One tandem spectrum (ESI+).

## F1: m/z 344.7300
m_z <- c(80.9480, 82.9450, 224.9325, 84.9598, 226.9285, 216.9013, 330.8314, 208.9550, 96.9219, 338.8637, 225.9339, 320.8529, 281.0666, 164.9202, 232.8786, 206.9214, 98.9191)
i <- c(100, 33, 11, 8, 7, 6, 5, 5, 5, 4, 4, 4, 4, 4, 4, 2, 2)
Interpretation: Reads as inorganic or metal-containing ion. Confidence 0.65. Retention 21 s.

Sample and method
Source given for the study: environmental samples
Instrument: Q Exactive
Study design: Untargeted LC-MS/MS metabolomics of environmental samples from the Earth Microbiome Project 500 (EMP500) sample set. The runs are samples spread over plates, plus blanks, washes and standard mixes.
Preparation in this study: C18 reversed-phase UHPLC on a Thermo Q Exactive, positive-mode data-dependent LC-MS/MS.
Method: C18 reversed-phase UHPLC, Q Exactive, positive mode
Study: EMP 500 Metabolomics
Tags: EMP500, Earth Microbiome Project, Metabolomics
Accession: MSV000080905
